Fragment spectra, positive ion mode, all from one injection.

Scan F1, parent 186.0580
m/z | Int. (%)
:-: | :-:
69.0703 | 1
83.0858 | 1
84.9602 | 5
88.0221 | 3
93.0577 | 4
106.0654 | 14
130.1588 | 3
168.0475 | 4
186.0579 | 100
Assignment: Best ion formula, uncertain: C8H12NO2S+. (p = 0.62). Retention 335 s.
Fragment ions: 186.0579 C8H12NO2S+ (precursor); 168.0475 C8H10NOS+ (H2O lost); 106.0654 C7H8N+ (CH4O2S lost); 93.0577 C6H7N+•; 88.0221 C3H6NS+ (C5H6O2 lost); 83.0858 C6H11+; 69.0703 C5H9+

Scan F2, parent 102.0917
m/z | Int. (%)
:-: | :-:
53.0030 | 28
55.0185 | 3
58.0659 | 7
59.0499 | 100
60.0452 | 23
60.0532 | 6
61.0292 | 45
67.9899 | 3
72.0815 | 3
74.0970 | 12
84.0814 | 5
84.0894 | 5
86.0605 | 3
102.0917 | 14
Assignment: Best ion formula, uncertain: C5H12NO+. (p = 0.90). Retention 343 s.
Fragment ions: 102.0917 C5H12NO+ (precursor); 84.0814 C5H10N+ (H2O lost); 74.0970 C4H12N+ (CO lost); 60.0452 C2H6NO+ (C3H6 lost); 59.0499 C3H7O+ (C2H5N lost); 58.0659 C3H8N+ (C2H4O lost)

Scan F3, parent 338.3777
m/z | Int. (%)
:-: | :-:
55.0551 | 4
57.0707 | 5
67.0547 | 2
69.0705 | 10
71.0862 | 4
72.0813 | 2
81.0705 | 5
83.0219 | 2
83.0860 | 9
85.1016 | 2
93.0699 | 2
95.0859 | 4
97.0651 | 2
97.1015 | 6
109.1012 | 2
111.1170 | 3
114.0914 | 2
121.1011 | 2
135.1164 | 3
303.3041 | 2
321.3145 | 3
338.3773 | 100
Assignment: C23H48N+; most likely C23H47N as [M+H]+. No structure assigned. (p = 0.83). Retention 335 s.
Structure candidates for C23H47N [M+H]+, most likely first: 0.30 tricos-14-en-1-amine, CCCCCCCCC=CCCCCCCCCCCCCCN; 0.04 2-heptadecyl-6-methylpiperidine, CCCCCCCCCCCCCCCCCC1CCCC(C)N1; 0.66 not listed
Fragment ions: 338.3773 C23H48N+ (precursor); 111.1170 C8H15+; 109.1012 C8H13+; 97.1015 C7H13+; 95.0859 C7H11+; 85.1016 C6H13+; 83.0860 C6H11+; 81.0705 C6H9+; 72.0813 C4H10N+; 71.0862 C5H11+; 69.0705 C5H9+; 67.0547 C5H7+; 57.0707 C4H9+; 55.0551 C4H7+

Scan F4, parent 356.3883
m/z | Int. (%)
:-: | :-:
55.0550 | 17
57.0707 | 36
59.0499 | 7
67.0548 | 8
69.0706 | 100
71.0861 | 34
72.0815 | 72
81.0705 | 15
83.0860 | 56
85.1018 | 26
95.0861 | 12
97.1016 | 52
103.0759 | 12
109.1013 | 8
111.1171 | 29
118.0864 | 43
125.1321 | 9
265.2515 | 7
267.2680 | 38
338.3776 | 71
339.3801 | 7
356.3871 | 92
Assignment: By mass alone: 118.0864 C5H12NO2+, 111.1171 C8H15+, 109.1013 C8H13+, 103.0759 C5H11O2+, 97.1016 C7H13+, 95.0861 C7H11+, 85.1018 C6H13+, 83.0860 C6H11+, 81.0705 C6H9+, 72.0815 C4H10N+, 71.0861 C5H11+, 69.0706 C5H9+, 67.0548 C5H7+. Retention 337 s.

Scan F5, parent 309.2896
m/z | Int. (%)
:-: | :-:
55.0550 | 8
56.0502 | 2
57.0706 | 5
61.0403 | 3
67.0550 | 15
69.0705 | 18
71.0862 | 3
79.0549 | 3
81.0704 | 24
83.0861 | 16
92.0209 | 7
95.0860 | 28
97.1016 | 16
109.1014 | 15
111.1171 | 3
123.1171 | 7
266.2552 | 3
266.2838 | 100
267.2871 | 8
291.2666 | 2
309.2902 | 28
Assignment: Composition C19H37N2O+; not identified further. (p = 0.95). Retention 335 s.
Fragment ions: 309.2902 C19H37N2O+ (precursor); 123.1171 C9H15+; 109.1014 C8H13+; 97.1016 C7H13+; 95.0860 C7H11+; 83.0861 C6H11+; 81.0704 C6H9+; 69.0705 C5H9+; 67.0550 C5H7+; 57.0706 C4H9+; 55.0550 C4H7+

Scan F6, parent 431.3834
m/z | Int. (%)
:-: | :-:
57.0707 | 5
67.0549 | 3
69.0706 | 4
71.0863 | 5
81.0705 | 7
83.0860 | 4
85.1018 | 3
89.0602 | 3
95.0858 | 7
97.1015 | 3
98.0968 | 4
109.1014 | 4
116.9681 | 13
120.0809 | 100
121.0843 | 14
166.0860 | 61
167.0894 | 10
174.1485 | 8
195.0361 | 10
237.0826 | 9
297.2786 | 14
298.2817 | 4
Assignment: By mass alone: 120.0809 C8H10N+, 95.0858 C7H11+, 81.0705 C6H9+. Commonly read as 120.0809 (phenylalanine immonium), though other structures fit. Retention 340 s.

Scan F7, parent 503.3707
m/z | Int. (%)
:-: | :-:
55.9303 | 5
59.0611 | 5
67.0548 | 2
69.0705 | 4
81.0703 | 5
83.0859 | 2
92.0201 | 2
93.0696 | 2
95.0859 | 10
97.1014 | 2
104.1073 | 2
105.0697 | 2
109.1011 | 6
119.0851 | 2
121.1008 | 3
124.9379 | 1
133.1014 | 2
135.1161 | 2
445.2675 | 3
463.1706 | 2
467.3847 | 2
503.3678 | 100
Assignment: By mass alone: 133.1014 C10H13+, 109.1011 C8H13+, 105.0697 C8H9+, 104.1073 C5H14NO+, 97.1014 C7H13+, 95.0859 C7H11+, 93.0696 C7H9+, 83.0859 C6H11+, 81.0703 C6H9+, 69.0705 C5H9+, 67.0548 C5H7+. Commonly read as 104.1073 (choline), though other structures fit. Retention 346 s.

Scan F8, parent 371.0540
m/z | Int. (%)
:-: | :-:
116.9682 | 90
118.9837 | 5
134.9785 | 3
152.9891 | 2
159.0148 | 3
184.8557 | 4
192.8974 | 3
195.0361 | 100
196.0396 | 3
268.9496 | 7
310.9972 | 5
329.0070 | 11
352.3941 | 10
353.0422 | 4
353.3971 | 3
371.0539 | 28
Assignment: Likely metal adduct ion. (p = 0.78). Retention 334 s.

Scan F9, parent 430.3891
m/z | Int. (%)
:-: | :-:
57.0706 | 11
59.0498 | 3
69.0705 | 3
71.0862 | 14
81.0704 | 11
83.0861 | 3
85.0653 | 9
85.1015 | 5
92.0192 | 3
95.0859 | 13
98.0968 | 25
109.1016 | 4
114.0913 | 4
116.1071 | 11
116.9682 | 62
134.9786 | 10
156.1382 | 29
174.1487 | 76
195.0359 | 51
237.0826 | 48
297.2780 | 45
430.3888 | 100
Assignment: C25H52NO4+; most likely C25H51NO4 as [M+H]+. No structure assigned. Retention 334 s.

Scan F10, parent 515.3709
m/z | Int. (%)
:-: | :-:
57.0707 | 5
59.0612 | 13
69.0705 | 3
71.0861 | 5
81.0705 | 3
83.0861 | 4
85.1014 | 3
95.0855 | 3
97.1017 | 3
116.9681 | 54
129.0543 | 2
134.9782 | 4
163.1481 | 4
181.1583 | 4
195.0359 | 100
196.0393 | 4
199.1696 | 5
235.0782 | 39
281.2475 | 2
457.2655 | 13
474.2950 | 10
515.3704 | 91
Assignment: Best ion formula, uncertain: C30H52NaO5+. Another ion of the same compound would help confirm this. Much of the strong signal is not assigned to this ion. Retention 345 s.

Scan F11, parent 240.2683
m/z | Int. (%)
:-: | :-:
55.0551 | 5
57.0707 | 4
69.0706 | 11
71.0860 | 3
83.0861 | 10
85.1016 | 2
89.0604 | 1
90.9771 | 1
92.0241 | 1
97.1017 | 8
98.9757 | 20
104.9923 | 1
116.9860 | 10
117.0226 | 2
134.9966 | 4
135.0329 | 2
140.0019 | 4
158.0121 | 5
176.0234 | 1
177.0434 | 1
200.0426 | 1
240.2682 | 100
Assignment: Composition C16H34N+; not identified further. Retention 345 s.

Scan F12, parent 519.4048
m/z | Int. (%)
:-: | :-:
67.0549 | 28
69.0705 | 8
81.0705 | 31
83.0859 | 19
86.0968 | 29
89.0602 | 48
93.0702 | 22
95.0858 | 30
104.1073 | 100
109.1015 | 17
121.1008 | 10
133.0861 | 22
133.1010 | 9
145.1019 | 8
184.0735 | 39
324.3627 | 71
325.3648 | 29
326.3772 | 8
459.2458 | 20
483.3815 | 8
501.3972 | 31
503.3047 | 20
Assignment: Neutral losses: H2O to 501.3972. By mass alone: 145.1019 C11H13+, 133.1010 C10H13+, 133.0861 C6H13O3+, 109.1015 C8H13+, 104.1073 C5H14NO+, 95.0858 C7H11+, 93.0702 C7H9+, 89.0602 C4H9O2+, 86.0968 C5H12N+, 83.0859 C6H11+, 81.0705 C6H9+, 69.0705 C5H9+, 67.0549 C5H7+. Commonly read as 133.0861 (polyethylene glycol unit), 104.1073 (choline), 89.0602 (polyethylene glycol unit), though other structures fit. Retention 330 s.

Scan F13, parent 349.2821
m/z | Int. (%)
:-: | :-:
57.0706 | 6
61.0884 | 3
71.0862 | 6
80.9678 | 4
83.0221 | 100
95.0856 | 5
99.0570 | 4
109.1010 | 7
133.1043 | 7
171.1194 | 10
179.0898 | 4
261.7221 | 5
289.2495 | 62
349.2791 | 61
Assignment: By mass alone: 109.1010 C8H13+, 95.0856 C7H11+, 71.0862 C5H11+. Retention 346 s.

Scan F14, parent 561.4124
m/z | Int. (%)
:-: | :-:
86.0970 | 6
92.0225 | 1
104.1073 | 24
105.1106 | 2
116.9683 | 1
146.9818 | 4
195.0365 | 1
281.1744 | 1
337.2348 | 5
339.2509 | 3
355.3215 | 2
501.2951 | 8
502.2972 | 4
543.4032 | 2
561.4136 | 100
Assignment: By mass alone: 104.1073 C5H14NO+, 86.0970 C5H12N+. Commonly read as 104.1073 (choline), 86.0970 (leucine or isoleucine immonium), though other structures fit. Retention 343 s.

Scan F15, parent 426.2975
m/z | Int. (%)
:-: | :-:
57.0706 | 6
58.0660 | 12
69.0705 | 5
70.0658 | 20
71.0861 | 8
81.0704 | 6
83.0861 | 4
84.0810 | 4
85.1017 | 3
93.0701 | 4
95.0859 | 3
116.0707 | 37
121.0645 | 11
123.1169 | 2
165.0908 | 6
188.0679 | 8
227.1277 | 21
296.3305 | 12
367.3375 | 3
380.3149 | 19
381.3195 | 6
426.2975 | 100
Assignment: [M+Na]+ of C25H41NO3; a weak lead is Phe-C16:0, CCCCCCCCCCCCCCCC(=O)NC(Cc1ccccc1)C(=O)O or something close to it. Another ion of the same compound would help confirm this. (p = 0.57). Retention 331 s.
Fragment ions: 426.2975 C25H41NNaO3+ (precursor); 227.1277 C13H18NNaO+•; 188.0679 C9H11NNaO2+; 165.0908 C10H13O2+; 123.1169 C9H15+; 121.0645 C8H9O+; 116.0707 C5H10NO2+; 95.0859 C7H11+; 93.0701 C7H9+; 85.1017 C6H13+; 84.0810 C5H10N+; 83.0861 C6H11+; 81.0704 C6H9+; 71.0861 C5H11+; 70.0658 C4H8N+; 69.0705 C5H9+; 58.0660 C3H8N+; 57.0706 C4H9+

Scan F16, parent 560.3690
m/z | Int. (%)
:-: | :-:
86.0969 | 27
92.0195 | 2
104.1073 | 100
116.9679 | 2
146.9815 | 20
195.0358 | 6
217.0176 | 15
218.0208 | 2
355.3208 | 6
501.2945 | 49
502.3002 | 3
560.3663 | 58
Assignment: By mass alone: 104.1073 C5H14NO+, 86.0969 C5H12N+. Commonly read as 104.1073 (choline), 86.0969 (leucine or isoleucine immonium), though other structures fit. Retention 336 s.

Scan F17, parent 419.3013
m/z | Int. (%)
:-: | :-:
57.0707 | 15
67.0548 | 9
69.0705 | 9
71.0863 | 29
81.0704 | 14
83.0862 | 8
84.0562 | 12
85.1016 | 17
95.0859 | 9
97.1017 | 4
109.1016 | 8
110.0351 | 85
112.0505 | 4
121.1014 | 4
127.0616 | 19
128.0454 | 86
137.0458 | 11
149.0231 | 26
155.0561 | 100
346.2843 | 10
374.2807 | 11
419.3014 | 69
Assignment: Neutral losses: CH3NO to 374.2807. By mass alone: 137.0458 C5H5N4O+, 110.0351 C4H4N3O+, 109.1016 C8H13+, 95.0859 C7H11+, 85.1016 C6H13+, 84.0562 C3H6N3+, 83.0862 C6H11+, 81.0704 C6H9+, 71.0863 C5H11+, 69.0705 C5H9+, 67.0548 C5H7+. Retention 338 s.

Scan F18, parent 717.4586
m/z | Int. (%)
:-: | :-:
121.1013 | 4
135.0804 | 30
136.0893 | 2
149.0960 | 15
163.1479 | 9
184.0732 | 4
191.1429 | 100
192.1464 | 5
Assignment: Likely Antioxidant TH-1790, Cc1cc(C(C)(C)C)c(O)c(C)c1Cn1c(=O)n(Cc2c(C)cc(C(C)(C)C)c(O)c2C)c(=O)n(Cc2c(C)cc(C(C)(C)C)c(O)c2C)c1=O (C42H57N3O6, [M+NH4]+). (p = 0.82). Retention 340 s.
Structure candidates for C42H57N3O6 [M+NH4]+, most likely first: 0.82 Antioxidant TH-1790, Cc1cc(C(C)(C)C)c(O)c(C)c1Cn1c(=O)n(Cc2c(C)cc(C(C)(C)C)c(O)c2C)c(=O)n(Cc2c(C)cc(C(C)(C)C)c(O)c2C)c1=O; 0.18 not listed
Fragment ions: 191.1429 C13H19O+; 163.1479 C12H19+; 149.0960 C10H13O+; 135.0804 C9H11O+

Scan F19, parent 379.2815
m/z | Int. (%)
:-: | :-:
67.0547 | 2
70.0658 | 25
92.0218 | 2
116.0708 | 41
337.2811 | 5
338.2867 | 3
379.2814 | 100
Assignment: By mass alone: 116.0708 C5H10NO2+, 70.0658 C4H8N+. Commonly read as 70.0658 (proline immonium), though other structures fit. Retention 332 s.

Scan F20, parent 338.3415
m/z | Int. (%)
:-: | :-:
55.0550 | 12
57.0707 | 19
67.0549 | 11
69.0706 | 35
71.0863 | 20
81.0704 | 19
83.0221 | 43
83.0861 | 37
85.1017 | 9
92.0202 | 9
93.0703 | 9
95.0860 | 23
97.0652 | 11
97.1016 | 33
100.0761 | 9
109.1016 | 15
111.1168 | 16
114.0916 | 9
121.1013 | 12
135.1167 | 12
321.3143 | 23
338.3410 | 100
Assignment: A weak lead: FA 22:1 amide, C22H43NO, [M+H]+. (p = 0.57). Retention 346 s.
Fragment ions: 338.3410 C22H44NO+ (precursor); 135.1167 C10H15+; 121.1013 C9H13+; 114.0916 C6H12NO+; 111.1168 C8H15+; 109.1016 C8H13+; 100.0761 C5H10NO+; 97.1016 C7H13+; 97.0652 C6H9O+; 95.0860 C7H11+; 93.0703 C7H9+; 85.1017 C6H13+; 83.0861 C6H11+; 81.0704 C6H9+; 71.0863 C5H11+; 69.0706 C5H9+; 67.0549 C5H7+; 57.0707 C4H9+; 55.0550 C4H7+

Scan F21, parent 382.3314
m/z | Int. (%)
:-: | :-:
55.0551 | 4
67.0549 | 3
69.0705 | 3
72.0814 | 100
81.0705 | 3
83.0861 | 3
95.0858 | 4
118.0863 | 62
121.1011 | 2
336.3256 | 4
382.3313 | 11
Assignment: A weak lead: FA 18:1 amide of valine, C23H43NO3, [M+H]+. (p = 0.60). Retention 341 s.
Fragment ions: 382.3313 C23H44NO3+ (precursor); 118.0863 C5H12NO2+; 72.0814 C4H10N+

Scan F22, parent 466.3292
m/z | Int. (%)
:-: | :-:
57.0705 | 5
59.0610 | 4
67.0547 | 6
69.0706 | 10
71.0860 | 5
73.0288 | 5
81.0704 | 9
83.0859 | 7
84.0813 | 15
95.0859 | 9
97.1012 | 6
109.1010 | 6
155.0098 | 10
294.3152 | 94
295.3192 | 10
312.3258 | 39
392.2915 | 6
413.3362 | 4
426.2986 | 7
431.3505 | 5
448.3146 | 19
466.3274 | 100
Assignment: By mass alone: 109.1010 C8H13+, 97.1012 C7H13+, 95.0859 C7H11+, 84.0813 C5H10N+, 83.0859 C6H11+, 81.0704 C6H9+, 73.0288 C3H5O2+, 71.0860 C5H11+, 69.0706 C5H9+, 67.0547 C5H7+, 57.0705 C4H9+. Commonly read as 84.0813 (lysine or pipecolate immonium), though other structures fit. Retention 347 s.

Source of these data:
Sample origin: Homo sapiens
Instrument: Q-Exactive MS
Study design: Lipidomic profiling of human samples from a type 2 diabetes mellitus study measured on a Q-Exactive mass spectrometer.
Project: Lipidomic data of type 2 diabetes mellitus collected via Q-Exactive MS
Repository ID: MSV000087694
